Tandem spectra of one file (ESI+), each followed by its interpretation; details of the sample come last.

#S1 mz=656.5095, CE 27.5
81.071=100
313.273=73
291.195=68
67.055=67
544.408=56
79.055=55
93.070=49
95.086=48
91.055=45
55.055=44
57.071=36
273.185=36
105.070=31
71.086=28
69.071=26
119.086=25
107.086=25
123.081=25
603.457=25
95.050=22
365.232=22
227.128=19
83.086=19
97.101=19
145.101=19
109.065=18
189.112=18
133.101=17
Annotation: [M+NH4]+ of C37H66O8; a weak lead is CCCCCCCCCCCCCCCC(=O)OCC(CO)OC(=O)CC=CCC1C(O)CC(O)C1C=CC(O)CCCCC or something close to it. Class: Fatty Acyls. Estimated probability 0.50.
Peaks: 55.055: C4H7+; 57.071: C4H9+; 67.055: C5H7+; 69.071: C5H9+; 71.086: C5H11+; 79.055: C6H7+; 81.071: C6H9+; 83.086: C6H11+; 91.055: C7H7+; 93.070: C7H9+; 95.050: C6H7O+; 95.086: C7H11+; 97.101: C7H13+; 105.070: C8H9+; 107.086: C8H11+; 109.065: C7H9O+; 119.086: C9H11+; 123.081: C8H11O+; 133.101: C10H13+; 145.101: C11H13+; 189.112: C9H17O4+; 227.128: C12H19O4+; 273.185: C18H25O2+; 291.195: C18H27O3+

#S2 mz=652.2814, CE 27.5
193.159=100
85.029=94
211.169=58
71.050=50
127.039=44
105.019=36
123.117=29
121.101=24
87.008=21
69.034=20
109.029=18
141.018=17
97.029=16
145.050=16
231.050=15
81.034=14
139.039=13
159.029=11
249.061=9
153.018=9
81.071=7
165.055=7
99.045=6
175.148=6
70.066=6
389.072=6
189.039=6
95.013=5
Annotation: Ion C28H46NO16+, likely [M+NH4]+ of C28H42O16; structure open. Estimated probability 0.80.
Peaks: 69.034: C4H5O+; 71.050: C4H7O+; 81.034: C5H5O+; 81.071: C6H9+; 85.029: C4H5O2+; 87.008: C3H3O3+; 95.013: C5H3O2+; 97.029: C5H5O2+; 99.045: C5H7O2+; 105.019: C3H5O4+; 109.029: C6H5O2+; 121.101: C9H13+; 123.117: C9H15+; 127.039: C6H7O3+; 139.039: C7H7O3+; 141.018: C6H5O4+; 145.050: C6H9O4+; 153.018: C7H5O4+; 159.029: C6H7O5+; 165.055: C9H9O3+; 175.148: C13H19+; 189.039: C7H9O6+; 193.159: C13H21O+; 211.169: C13H23O2+; 231.050: C9H11O7+; 249.061: C9H13O8+; 389.072: C15H17O12+

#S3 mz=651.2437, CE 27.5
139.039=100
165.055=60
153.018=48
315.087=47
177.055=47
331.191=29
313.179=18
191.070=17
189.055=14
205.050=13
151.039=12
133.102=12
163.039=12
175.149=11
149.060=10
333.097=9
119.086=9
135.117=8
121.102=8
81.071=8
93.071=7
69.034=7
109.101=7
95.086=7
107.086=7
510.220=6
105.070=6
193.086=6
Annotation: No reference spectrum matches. Formula candidates: C35H39O12+ 0.72. Top candidate: [M+H]+ of C35H38O12. If C35H39O12+: fragment formulas: 333.097 C17H17O7+, 331.191 C20H27O4+, 315.087 C17H15O6+, 313.179 C20H25O3+, 205.050 C11H9O4+, 193.086 C11H13O3+, 191.070 C11H11O3+, 189.055 C11H9O3+, 177.055 C10H9O3+, 175.149 C13H19+, 165.055 C9H9O3+, 163.039 C9H7O3+, 153.018 C7H5O4+, 151.039 C8H7O3+, 149.060 C9H9O2+, 139.039 C7H7O3+, 135.117 C10H15+, 133.102 C10H13+, 121.102 C9H13+, 119.086 C9H11+, 109.101 C8H13+, 107.086 C8H11+, 105.070 C8H9+, 95.086 C7H11+, 93.071 C7H9+, 81.071 C6H9+, 69.034 C4H5O+.

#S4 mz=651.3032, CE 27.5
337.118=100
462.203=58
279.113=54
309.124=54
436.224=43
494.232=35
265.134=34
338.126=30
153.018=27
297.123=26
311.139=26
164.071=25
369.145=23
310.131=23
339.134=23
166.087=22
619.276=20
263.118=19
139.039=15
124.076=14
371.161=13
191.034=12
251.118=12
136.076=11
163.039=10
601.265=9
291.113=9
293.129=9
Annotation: Ion C34H43N4O9+, likely [M+H]+ of C34H42N4O9; structure open. Estimated probability 0.77.
Peaks: 124.076: C7H10NO+; 136.076: C8H10NO+; 139.039: C7H7O3+; 153.018: C7H5O4+; 163.039: C9H7O3+; 164.071: C9H10NO2+; 166.087: C9H12NO2+; 191.034: C10H7O4+; 251.118: C16H15N2O+; 263.118: C17H15N2O+; 265.134: C17H17N2O+; 279.113: C17H15N2O2+; 291.113: C18H15N2O2+; 293.129: C18H17N2O2+; 297.123: C17H17N2O3+; 309.124: C18H17N2O3+; 310.131: C18H18N2O3+•; 311.139: C18H19N2O3+; 337.118: C19H17N2O4+; 338.126: C19H18N2O4+•; 339.134: C19H19N2O4+; 369.145: C20H21N2O5+; 371.161: C20H23N2O5+; 436.224: C25H30N3O4+; 462.203: C26H28N3O5+; 494.232: C32H32NO4+; 601.265: C33H37N4O7+ loss of CH6O2; 619.276: C33H39N4O8+ loss of CH4O

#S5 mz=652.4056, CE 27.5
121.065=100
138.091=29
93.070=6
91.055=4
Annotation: Tentative composition C35H58NO10+. Estimated probability 0.74.
Peaks: 93.070: C7H9+; 121.065: C8H9O+; 138.091: C8H12NO+

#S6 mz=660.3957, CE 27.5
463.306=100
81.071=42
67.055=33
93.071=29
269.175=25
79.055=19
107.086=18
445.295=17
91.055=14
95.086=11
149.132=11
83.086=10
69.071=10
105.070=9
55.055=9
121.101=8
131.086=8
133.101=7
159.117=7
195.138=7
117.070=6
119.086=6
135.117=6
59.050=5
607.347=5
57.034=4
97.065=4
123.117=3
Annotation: Ion C33H58NO12+, likely [M+NH4]+ of C33H54O12; structure open. Estimated probability 0.81.
Peaks: 55.055: C4H7+; 57.034: C3H5O+; 59.050: C3H7O+; 67.055: C5H7+; 69.071: C5H9+; 79.055: C6H7+; 81.071: C6H9+; 83.086: C6H11+; 91.055: C7H7+; 93.071: C7H9+; 95.086: C7H11+; 105.070: C8H9+; 107.086: C8H11+; 117.070: C9H9+; 119.086: C9H11+; 121.101: C9H13+; 131.086: C10H11+; 133.101: C10H13+; 135.117: C10H15+; 149.132: C11H17+; 159.117: C12H15+; 195.138: C12H19O2+; 269.175: C15H25O4+; 463.306: C27H43O6+; 607.347: C33H51O10+ loss of 2 H2O + NH3

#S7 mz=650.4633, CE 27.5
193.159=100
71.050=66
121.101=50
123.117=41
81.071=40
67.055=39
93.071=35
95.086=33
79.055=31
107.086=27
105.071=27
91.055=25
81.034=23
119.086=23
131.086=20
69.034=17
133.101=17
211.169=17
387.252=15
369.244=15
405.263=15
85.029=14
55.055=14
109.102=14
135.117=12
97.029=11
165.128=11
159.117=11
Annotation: Tentative composition C37H64NO8+. Estimated probability 0.66.
Peaks: 55.055: C4H7+; 67.055: C5H7+; 69.034: C4H5O+; 71.050: C4H7O+; 79.055: C6H7+; 81.034: C5H5O+; 81.071: C6H9+; 85.029: C4H5O2+; 91.055: C7H7+; 93.071: C7H9+; 95.086: C7H11+; 97.029: C5H5O2+; 105.071: C8H9+; 107.086: C8H11+; 109.102: C8H13+; 119.086: C9H11+; 121.101: C9H13+; 123.117: C9H15+; 131.086: C10H11+; 133.101: C10H13+; 135.117: C10H15+; 159.117: C12H15+; 165.128: C11H17O+; 193.159: C13H21O+; 211.169: C13H23O2+; 405.263: C24H37O5+

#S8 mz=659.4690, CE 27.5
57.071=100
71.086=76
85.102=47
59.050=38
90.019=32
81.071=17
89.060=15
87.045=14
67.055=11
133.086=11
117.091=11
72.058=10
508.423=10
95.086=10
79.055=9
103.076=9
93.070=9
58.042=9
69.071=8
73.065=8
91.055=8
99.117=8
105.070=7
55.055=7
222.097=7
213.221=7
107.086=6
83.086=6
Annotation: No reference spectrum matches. Formula: undetermined. Small ions: 133.086 C6H13O3+, 117.091 C6H13O2+, 107.086 C8H11+, 105.070 C8H9+, 103.076 C5H11O2+, 99.117 C7H15+, 95.086 C7H11+, 93.070 C7H9+, 91.055 C7H7+, 89.060 C4H9O2+. Often a marker: 89.060 (polyethylene glycol unit); isomers are possible.

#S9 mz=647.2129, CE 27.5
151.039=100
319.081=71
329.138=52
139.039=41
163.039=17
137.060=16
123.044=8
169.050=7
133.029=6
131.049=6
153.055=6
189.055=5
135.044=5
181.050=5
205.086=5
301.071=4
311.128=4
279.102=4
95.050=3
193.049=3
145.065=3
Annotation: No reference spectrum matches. Formula candidates: C35H35O12+ 0.74; C23H39N2O19+ 0.14. Top candidate: [M+H]+ of C35H34O12. If C35H35O12+: peaks explained: 329.138 C19H21O5+, 319.081 C16H15O7+, 205.086 C12H13O3+, 189.055 C11H9O3+, 181.050 C9H9O4+, 169.050 C8H9O4+, 163.039 C9H7O3+, 153.055 C8H9O3+, 151.039 C8H7O3+, 139.039 C7H7O3+, 137.060 C8H9O2+, 135.044 C8H7O2+, 133.029 C8H5O2+, 131.049 C9H7O+, 123.044 C7H7O2+.

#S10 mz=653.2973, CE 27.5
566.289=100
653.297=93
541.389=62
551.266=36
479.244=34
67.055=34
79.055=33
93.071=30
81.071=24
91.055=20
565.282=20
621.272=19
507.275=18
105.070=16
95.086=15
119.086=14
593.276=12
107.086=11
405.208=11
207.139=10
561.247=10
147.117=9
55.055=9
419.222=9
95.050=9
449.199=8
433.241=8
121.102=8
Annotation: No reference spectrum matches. Formula: undetermined. Precursor loses CH4O to 621.272, C2H4O2 to 593.276. Small ions: 147.117 C11H15+, 121.102 C9H13+, 119.086 C9H11+, 107.086 C8H11+, 105.070 C8H9+, 95.086 C7H11+, 95.050 C6H7O+, 93.071 C7H9+, 91.055 C7H7+. Often a marker: 91.055 (benzyl or tropylium); isomers are possible.

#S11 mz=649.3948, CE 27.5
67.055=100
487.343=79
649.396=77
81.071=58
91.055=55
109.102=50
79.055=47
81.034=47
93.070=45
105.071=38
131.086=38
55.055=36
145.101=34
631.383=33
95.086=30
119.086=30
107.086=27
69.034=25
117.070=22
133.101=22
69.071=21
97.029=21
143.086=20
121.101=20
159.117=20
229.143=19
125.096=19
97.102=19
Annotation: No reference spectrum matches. Formula: undetermined. Precursor loses C6H10O5 to 487.343. Small ions: 159.117 C12H15+, 145.101 C11H13+, 143.086 C11H11+, 133.101 C10H13+, 131.086 C10H11+, 125.096 C8H13O+, 121.101 C9H13+, 117.070 C9H9+, 109.102 C8H13+, 107.086 C8H11+, 105.071 C8H9+, 97.102 C7H13+, 97.029 C5H5O2+, 93.070 C7H9+.

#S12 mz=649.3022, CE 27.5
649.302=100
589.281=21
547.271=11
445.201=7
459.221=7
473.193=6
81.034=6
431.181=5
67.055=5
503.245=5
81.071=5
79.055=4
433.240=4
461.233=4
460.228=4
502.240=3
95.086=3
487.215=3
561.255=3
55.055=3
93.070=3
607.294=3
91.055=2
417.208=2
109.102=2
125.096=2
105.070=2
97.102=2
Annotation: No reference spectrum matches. Formula: undetermined. Precursor loses C2H2O to 607.294, C2H4O2 to 589.281, C6H10O4 to 503.245. Small ions: 125.096 C8H13O+, 109.102 C8H13+, 105.070 C8H9+, 97.102 C7H13+, 95.086 C7H11+, 93.070 C7H9+.

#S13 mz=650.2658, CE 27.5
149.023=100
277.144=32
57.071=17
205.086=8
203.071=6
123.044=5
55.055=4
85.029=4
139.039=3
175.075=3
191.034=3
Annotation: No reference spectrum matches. Formula candidates: C28H44NO16+ 0.79. Top candidate: [M+NH4]+ of C28H40O16. If C28H44NO16+: fragments: 277.144 C16H21O4+, 205.086 C12H13O3+, 203.071 C12H11O3+, 149.023 C8H5O3+, 123.044 C7H7O2+, 57.071 C4H9+, 55.055 C4H7+.

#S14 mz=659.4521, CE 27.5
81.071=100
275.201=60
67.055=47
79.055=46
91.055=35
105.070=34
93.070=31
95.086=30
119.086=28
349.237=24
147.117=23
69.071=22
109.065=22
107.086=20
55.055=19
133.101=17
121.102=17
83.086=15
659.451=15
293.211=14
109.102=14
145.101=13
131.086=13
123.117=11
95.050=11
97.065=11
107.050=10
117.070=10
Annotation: Tentative composition C39H63O8+. Estimated probability 0.59.
Peaks: 55.055: C4H7+; 67.055: C5H7+; 69.071: C5H9+; 79.055: C6H7+; 81.071: C6H9+; 83.086: C6H11+; 91.055: C7H7+; 93.070: C7H9+; 95.050: C6H7O+; 95.086: C7H11+; 97.065: C6H9O+; 105.070: C8H9+; 107.050: C7H7O+; 107.086: C8H11+; 109.065: C7H9O+; 109.102: C8H13+; 117.070: C9H9+; 119.086: C9H11+; 121.102: C9H13+; 123.117: C9H15+; 131.086: C10H11+; 133.101: C10H13+; 145.101: C11H13+; 147.117: C11H15+; 275.201: C18H27O2+; 349.237: C21H33O4+; 659.451: C39H63O8+ (precursor)

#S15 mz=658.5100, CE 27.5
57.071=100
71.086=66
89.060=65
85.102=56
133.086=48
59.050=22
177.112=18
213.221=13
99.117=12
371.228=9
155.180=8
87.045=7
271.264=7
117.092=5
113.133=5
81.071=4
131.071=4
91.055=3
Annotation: [M+NH4]+ of C33H68O11; a weak lead is C13-Alcohol-10-ethoxylate, CCCCCCCCCCCCCOCCOCCOCCOCCOCCOCCOCCOCCOCCOCCO or something close to it. Class: Organooxygen compounds. Estimated probability 0.52.
Peaks: 57.071: C4H9+; 59.050: C3H7O+; 71.086: C5H11+; 81.071: C6H9+; 85.102: C6H13+; 87.045: C4H7O2+; 89.060: C4H9O2+; 99.117: C7H15+; 113.133: C8H17+; 117.092: C6H13O2+; 133.086: C6H13O3+; 155.180: C11H23+; 177.112: C8H17O4+; 213.221: C14H29O+; 271.264: C17H35O2+; 371.228: C16H35O9+
Possible structures for C33H68O11 [M+NH4]+ (probability): C13-Alcohol-10-ethoxylate, CCCCCCCCCCCCCOCCOCCOCCOCCOCCOCCOCCOCCOCCOCCO (0.38); CC(C)CCCCCCCCCCOCCOCCOCCOCCOCCOCCOCCOCCOCCOCCO (0.04); not listed (0.58)

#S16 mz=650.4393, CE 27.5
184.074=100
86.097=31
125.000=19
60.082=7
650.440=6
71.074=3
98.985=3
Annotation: Likely the lipid PC 25:1;O (C33H65NO9P, [M]+). Estimated probability 0.70.
Peaks: 60.082: C3H10N+; 86.097: C5H12N+; 125.000: C2H6O4P+; 184.074: C5H15NO4P+; 650.440: C33H65NO9P+ (precursor)

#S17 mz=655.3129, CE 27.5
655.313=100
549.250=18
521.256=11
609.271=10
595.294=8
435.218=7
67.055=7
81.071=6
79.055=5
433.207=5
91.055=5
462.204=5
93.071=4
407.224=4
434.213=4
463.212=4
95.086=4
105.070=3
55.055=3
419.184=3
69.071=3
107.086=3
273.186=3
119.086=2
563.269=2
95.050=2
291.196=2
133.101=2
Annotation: Ion C37H43N4O7+, likely [M+H]+ of C37H42N4O7; structure open. Class: Tetrapyrroles and derivatives. Estimated probability 0.85.
Peaks: 55.055: C4H7+; 67.055: C5H7+; 69.071: C5H9+; 79.055: C6H7+; 81.071: C6H9+; 91.055: C7H7+; 93.071: C7H9+; 95.050: C6H7O+; 95.086: C7H11+; 105.070: C8H9+; 107.086: C8H11+; 119.086: C9H11+; 133.101: C10H13+; 291.196: C18H27O3+; 407.224: C27H27N4+; 419.184: C24H25N3O4+•; 433.207: C21H29N4O6+; 434.213: C30H28NO2+; 462.204: C26H28N3O5+; 521.256: C32H33N4O3+; 549.250: C33H33N4O4+; 563.269: C36H37NO5+•; 609.271: C35H37N4O6+ loss of C2H6O; 655.313: C37H43N4O7+ (precursor)

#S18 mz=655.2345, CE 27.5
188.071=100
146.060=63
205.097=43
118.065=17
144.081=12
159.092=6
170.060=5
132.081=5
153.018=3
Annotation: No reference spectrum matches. Formula candidates: C29H39N2O15+ 0.77. If C29H39N2O15+: main product ions: 205.097 C11H13N2O2+, 188.071 C11H10NO2+, 170.060 C11H8NO+, 159.092 C10H11N2+, 146.060 C9H8NO+, 144.081 C10H10N+, 132.081 C9H10N+, 118.065 C8H8N+.

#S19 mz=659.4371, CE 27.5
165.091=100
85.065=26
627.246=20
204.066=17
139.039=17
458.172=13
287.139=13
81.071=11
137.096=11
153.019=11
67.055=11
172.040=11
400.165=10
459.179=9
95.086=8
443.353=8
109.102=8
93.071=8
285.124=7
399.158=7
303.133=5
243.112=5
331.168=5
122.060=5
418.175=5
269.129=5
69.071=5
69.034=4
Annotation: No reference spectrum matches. Formula: undetermined. Small ions: 165.091 C10H13O2+, 139.039 C7H7O3+, 137.096 C9H13O+, 122.060 C7H8NO+, 109.102 C8H13+, 95.086 C7H11+.

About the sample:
Source given for the study: Calliandra haematocephala
Mass spectrometer: Q Exactive
Data set: Reference metabolome of Calliandra haematocephala, several tissues, redundant spectra removed
